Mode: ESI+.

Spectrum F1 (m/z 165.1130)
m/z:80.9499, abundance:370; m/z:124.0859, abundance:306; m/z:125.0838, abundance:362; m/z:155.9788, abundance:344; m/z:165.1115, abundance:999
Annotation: Ion formula probably C8H13N4+. This ion alone may not settle the call. RT = 481 s

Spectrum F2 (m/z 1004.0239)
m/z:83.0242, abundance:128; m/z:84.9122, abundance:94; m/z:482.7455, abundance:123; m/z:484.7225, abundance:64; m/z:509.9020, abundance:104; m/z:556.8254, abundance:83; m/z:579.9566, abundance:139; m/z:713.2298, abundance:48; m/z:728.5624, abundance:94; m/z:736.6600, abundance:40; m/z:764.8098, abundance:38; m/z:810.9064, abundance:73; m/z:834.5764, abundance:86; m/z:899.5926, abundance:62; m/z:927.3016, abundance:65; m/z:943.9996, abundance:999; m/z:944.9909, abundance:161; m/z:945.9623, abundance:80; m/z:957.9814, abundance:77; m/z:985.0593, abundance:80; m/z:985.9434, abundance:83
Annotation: Precursor loses C2H4O2 to 943.9996. Fragments with one fitting formula: 83.0242 C3H3N2O+. RT = 52 s

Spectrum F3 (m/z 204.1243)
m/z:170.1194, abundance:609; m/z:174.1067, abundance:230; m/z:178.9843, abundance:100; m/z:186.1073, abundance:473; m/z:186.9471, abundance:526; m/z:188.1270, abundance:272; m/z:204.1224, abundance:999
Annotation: Ion formula probably C9H18NO4+. A better scan would help confirm this. Much of the strong signal is not assigned to this ion. RT = 88 s

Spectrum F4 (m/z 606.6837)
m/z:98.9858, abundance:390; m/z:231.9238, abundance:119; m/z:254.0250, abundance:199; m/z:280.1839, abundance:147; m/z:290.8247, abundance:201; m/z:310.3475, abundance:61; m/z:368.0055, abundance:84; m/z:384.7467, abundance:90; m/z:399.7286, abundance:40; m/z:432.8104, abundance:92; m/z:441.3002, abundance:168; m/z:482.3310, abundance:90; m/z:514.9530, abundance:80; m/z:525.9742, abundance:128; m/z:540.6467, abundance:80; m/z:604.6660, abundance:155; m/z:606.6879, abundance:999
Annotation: Ion formula probably C42H88N+. A better scan would help confirm this. Much of the strong signal is not assigned to this ion. RT = 525 s

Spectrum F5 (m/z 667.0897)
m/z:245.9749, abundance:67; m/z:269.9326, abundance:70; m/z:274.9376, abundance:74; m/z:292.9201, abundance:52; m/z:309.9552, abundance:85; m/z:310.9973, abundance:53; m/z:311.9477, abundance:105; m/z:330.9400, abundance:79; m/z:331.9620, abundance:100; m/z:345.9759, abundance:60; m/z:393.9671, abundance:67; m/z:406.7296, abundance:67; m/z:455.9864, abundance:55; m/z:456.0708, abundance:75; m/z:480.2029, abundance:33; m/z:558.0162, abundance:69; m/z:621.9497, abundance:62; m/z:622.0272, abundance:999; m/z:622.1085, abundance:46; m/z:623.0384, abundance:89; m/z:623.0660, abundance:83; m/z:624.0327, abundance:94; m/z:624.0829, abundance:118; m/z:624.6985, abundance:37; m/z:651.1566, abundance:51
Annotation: Precursor loses HNCO to 624.0829, C2H7N to 622.0272. RT = 55 s

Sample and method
Instrument: maXis
Study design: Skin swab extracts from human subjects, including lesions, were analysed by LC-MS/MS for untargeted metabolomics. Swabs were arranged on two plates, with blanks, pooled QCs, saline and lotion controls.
Run type: blank
Data set: skin swabs
